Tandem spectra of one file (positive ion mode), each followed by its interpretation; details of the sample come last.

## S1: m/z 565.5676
158.9643 4
226.9511 4
281.2983 11 C18H37N2+
282.2817 75 C18H36NO+
283.2838 17
299.3055 14 C18H39N2O+
309.3303 15 C20H41N2+
310.3112 62 C20H40NO+
311.3150 11
327.3373 11 C20H43N2O+
328.3448 4
563.3797 5
565.5670 100 C36H73N2O2+ (precursor)
What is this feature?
Likely N-[2-(hexadecanoylamino)ethyl]octadecanamide, CCCCCCCCCCCCCCCCCC(=O)NCCNC(=O)CCCCCCCCCCCCCCC or a close isomer (C36H72N2O2, [M+H]+). Retention time: 533 s.
Possible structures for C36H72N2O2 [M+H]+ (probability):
  N-[2-(hexadecanoylamino)ethyl]octadecanamide, CCCCCCCCCCCCCCCCCC(=O)NCCNC(=O)CCCCCCCCCCCCCCC (0.72)
  none of these (0.28)

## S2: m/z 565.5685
281.2957 12 C18H37N2+
282.2802 59 C18H36NO+
283.2874 15
284.2888 7
299.3059 19 C18H39N2O+
300.3153 5
309.3272 14 C20H41N2+
310.3110 61 C20H40NO+
311.3129 14
312.3214 3
327.3357 10 C20H43N2O+
328.3417 5
563.3784 4
565.5679 100 C36H73N2O2+ (precursor)
What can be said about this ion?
Likely N-[2-(hexadecanoylamino)ethyl]octadecanamide, CCCCCCCCCCCCCCCCCC(=O)NCCNC(=O)CCCCCCCCCCCCCCC or a close isomer (C36H72N2O2, [M+H]+). Retention time: 534 s.
Possible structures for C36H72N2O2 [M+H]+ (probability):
  N-[2-(hexadecanoylamino)ethyl]octadecanamide, CCCCCCCCCCCCCCCCCC(=O)NCCNC(=O)CCCCCCCCCCCCCCC (0.72)
  none of these (0.28)

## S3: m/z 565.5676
226.9538 4
281.2942 10 C18H37N2+
282.2789 52 C18H36NO+
283.2843 16
285.2449 4
286.2458 2
299.3071 11 C18H39N2O+
300.3083 6
309.3270 12 C20H41N2+
310.3121 59 C20H40NO+
311.3148 16
312.3249 2 C20H42NO+
327.3400 14 C20H43N2O+
328.3380 4
339.2920 3
352.7980 4
549.4890 3
565.5685 100 C36H73N2O2+ (precursor)
What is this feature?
Likely N-[2-(hexadecanoylamino)ethyl]octadecanamide, CCCCCCCCCCCCCCCCCC(=O)NCCNC(=O)CCCCCCCCCCCCCCC or a close isomer (C36H72N2O2, [M+H]+). Retention time: 534 s.
Possible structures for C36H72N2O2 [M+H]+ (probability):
  N-[2-(hexadecanoylamino)ethyl]octadecanamide, CCCCCCCCCCCCCCCCCC(=O)NCCNC(=O)CCCCCCCCCCCCCCC (0.72)
  none of these (0.28)

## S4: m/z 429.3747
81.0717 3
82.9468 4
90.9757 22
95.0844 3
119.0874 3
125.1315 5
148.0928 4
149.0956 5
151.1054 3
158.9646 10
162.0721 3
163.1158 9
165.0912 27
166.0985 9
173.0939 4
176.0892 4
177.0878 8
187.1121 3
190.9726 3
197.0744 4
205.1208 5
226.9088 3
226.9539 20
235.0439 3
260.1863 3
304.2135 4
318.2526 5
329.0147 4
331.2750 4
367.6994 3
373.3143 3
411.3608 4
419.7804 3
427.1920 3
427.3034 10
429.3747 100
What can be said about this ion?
Ion formula probably C29H49O2+. Retention time: 537 s.

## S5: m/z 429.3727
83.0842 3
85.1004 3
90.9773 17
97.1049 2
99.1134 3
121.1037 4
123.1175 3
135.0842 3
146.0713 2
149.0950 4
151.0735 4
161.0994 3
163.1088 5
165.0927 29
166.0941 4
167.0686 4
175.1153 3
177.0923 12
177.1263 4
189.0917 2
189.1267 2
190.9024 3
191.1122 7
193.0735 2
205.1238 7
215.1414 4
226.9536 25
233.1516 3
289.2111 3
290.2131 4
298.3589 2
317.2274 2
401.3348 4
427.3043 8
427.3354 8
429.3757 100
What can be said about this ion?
Ion formula probably C29H49O2+. Retention time: 545 s.

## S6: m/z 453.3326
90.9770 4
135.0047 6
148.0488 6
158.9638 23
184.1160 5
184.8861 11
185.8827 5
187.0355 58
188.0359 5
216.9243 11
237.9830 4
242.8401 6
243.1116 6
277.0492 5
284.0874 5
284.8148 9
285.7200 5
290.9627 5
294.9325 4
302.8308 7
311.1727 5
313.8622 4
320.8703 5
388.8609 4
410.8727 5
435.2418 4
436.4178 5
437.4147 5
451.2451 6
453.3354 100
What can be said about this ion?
Ion formula probably C30H45O3+. This scan alone may not settle the call. Much of the strong signal is not assigned to this ion. Retention time: 545 s.

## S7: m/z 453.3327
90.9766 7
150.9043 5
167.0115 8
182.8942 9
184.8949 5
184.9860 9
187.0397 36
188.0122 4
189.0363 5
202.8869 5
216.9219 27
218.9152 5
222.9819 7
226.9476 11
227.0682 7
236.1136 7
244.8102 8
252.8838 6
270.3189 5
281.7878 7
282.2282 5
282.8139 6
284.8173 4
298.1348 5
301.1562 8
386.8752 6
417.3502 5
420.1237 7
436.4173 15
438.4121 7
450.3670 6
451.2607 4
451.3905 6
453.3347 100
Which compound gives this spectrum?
Ion formula probably C30H45O3+. This scan alone may not settle the call. Retention time: 546 s.

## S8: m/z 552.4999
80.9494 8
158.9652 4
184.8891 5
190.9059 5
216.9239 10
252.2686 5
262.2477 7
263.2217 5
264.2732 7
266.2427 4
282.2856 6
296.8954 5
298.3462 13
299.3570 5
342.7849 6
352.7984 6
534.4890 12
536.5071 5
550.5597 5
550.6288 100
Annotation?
Ion formula probably C34H66NO4+. Much of the strong signal is not assigned to this ion. Retention time: 546 s.

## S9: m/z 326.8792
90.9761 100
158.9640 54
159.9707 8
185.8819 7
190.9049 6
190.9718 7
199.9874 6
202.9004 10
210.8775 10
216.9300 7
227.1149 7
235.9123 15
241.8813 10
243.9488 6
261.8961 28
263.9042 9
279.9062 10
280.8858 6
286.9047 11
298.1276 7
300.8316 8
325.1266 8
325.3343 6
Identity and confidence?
Reads as inorganic or metal-containing ion. This scan alone may not settle the call. Retention time: 548 s.

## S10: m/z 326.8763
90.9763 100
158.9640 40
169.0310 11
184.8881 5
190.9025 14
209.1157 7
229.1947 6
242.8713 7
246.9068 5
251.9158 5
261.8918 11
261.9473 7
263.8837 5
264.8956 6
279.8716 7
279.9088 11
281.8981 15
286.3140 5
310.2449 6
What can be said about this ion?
Reads as inorganic or metal-containing ion. Retention time: 549 s.

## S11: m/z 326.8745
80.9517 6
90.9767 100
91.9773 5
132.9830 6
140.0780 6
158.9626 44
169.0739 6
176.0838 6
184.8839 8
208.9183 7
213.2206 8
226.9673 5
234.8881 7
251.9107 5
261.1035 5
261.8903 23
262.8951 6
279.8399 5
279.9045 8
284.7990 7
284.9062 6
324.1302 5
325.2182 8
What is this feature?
Reads as inorganic or metal-containing ion. Retention time: 550 s.

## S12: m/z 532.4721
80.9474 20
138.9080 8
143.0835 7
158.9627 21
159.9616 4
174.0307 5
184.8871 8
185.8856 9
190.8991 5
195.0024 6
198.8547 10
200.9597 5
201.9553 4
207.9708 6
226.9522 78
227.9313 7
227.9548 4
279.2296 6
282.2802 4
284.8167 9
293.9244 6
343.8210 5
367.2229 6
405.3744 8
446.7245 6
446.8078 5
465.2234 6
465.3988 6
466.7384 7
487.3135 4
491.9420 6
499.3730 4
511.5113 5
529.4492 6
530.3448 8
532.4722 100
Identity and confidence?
The ion is C32H63NNaO3+. Another ion of the same compound would help confirm this. Retention time: 550 s.

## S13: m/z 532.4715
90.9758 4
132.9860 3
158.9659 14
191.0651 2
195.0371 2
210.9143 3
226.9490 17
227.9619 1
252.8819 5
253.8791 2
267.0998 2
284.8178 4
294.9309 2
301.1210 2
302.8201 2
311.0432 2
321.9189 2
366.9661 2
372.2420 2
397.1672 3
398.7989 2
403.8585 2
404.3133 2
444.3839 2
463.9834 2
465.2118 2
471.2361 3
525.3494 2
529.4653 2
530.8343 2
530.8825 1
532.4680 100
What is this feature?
The ion is C32H63NNaO3+. Another ion of the same compound would help confirm this. Retention time: 551 s.

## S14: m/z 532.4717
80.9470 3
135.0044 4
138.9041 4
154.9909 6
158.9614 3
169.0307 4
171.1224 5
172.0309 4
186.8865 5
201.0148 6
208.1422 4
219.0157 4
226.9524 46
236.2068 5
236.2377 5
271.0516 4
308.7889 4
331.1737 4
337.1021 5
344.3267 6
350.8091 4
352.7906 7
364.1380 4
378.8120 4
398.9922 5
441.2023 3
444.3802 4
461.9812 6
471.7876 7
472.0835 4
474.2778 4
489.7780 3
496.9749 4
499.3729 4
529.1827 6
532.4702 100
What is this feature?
The ion is C32H63NNaO3+. Another ion of the same compound would help confirm this. Retention time: 552 s.

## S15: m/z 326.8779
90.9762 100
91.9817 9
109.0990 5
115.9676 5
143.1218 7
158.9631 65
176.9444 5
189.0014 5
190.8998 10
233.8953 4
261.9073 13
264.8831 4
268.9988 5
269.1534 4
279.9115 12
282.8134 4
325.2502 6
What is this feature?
Likely salt cluster ion: C2H6O6Cl2Na4K+. This scan alone may not settle the call. Retention time: 553 s.

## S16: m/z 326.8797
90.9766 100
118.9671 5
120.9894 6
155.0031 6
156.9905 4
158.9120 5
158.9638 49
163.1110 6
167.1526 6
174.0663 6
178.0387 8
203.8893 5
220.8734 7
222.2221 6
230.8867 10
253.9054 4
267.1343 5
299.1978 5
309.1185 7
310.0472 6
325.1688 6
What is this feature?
Likely salt cluster ion: C2H4O4Cl2F3Na3K+. This scan alone may not settle the call. Retention time: 553 s.

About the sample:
Source: Homo sapiens
MS platform: impact
Sample metadata: time: day 18; clinical group: healthy; extract: ethanol-water (9:1); material: feces; method: C18 reverse phase, ESI positive, Maxis Impact HD
Study: Malawi Legume Study
Keywords: Stool, metabolomics
MassIVE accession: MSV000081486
